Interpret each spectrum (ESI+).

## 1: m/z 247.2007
83.0853:1 / 86.0964:1 / 88.0393:1 / 95.0863:1 / 98.0601:1 / 98.0961:1 / 106.0859:4 C4H12NO2+ loss of C8H15NO / 107.0892:1 / 112.0753:1 / 112.1120:1 / 118.0497:7 C4H8NO3+ loss of C8H19N / 118.0645:1 / 118.0855:1 / 120.0802:1 C8H10N+ loss of C4H17NO3 / 126.1274:1 / 129.1014:1 / 132.0653:1 / 136.0748:1 / 142.1586:12 C9H20N+ loss of C3H7NO3 / 144.0808:3 / 146.0596:11 / 150.1730:1 / 155.0482:1 / 156.0802:3 / 159.1851:10 C9H23N2+ loss of C3H4O3 / 168.1377:8 C10H18NO+ loss of C2H9NO2 / 185.1642:35 C10H21N2O+ loss of C2H6O2 / 188.0700:25 / 202.0855:1 / 229.1913:1 / 230.0793:1 / 230.1730:1 / 247.2009:100 C12H27N2O3+ precursor
Call: C12H27N2O3+; most likely C12H26N2O3 as [M+H]+. No structure assigned. Likely class: Carboxylic acids and derivatives. Confidence 0.81. RT = 1.4 min.
Chance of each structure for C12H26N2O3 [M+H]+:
NCCCCCCCCCNC(=O)OCCO (in silico) 13%
not listed 87%

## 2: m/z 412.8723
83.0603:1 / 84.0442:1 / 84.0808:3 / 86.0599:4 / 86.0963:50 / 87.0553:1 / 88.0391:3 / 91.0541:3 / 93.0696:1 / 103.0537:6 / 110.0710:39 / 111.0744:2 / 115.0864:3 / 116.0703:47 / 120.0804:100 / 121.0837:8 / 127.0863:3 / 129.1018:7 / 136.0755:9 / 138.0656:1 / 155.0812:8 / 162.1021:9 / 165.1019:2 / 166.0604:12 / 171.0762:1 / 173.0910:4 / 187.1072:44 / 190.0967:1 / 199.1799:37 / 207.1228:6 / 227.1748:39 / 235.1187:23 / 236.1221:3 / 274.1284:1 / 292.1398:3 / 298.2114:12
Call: Fragments with one fitting formula: 162.1021 C9H12N3+, 155.0812 C7H11N2O2+, 136.0755 C8H10NO+, 129.1018 C6H13N2O+, 120.0804 C8H10N+, 116.0703 C5H10NO2+, 110.0710 C5H8N3+, 103.0537 C8H7+, 86.0963 C5H12N+. RT = 2.1 min

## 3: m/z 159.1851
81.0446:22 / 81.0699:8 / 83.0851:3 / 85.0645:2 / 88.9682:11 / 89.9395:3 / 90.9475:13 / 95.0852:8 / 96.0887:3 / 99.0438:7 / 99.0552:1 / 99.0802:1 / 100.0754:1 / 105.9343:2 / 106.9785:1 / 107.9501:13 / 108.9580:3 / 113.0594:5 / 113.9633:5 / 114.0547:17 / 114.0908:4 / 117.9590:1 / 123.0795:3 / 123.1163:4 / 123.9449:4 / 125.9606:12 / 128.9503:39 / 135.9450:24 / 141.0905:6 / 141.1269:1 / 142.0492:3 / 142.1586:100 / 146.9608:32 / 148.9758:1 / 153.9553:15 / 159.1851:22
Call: C9H23N2+; most likely C9H22N2 as [M+H]+. No structure assigned. RT = 1.4 min

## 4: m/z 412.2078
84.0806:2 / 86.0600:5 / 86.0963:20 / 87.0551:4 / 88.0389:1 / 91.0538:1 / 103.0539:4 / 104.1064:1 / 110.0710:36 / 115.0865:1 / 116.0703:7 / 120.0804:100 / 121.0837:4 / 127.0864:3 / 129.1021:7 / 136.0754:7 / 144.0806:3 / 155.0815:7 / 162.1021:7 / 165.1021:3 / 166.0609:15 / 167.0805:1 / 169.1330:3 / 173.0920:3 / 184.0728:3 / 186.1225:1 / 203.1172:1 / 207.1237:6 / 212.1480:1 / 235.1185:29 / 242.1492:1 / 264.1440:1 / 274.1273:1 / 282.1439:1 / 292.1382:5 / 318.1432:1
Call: Fragments with one fitting formula: 162.1021 C9H12N3+, 155.0815 C7H11N2O2+, 136.0754 C8H10NO+, 129.1021 C6H13N2O+, 120.0804 C8H10N+, 116.0703 C5H10NO2+, 110.0710 C5H8N3+, 86.0963 C5H12N+. Tentative formulas, best first: C20H26N7O3+, score 0.16. RT = 2.1 min

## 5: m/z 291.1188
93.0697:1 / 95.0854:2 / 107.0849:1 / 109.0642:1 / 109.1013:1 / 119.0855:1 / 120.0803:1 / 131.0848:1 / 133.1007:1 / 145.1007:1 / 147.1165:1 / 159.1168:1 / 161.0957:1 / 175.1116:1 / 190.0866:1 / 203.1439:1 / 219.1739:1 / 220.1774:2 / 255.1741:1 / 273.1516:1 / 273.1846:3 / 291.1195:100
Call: Fragments with one fitting formula: 159.1168 C12H15+, 147.1165 C11H15+, 145.1007 C11H13+, 133.1007 C10H13+, 131.0848 C10H11+, 119.0855 C9H11+, 109.1013 C8H13+, 109.0642 C7H9O+, 107.0849 C8H11+, 95.0854 C7H11+, 93.0697 C7H9+. RT = 3.6 min

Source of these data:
Sample origin: Homo sapiens
Mass spectrometer: Q Exactive
Extract: methanol-water (1:1)
Clinical group: no disease reported
Method: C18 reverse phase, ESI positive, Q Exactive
Material: tooth powder
Title: phase2 1000 teeth
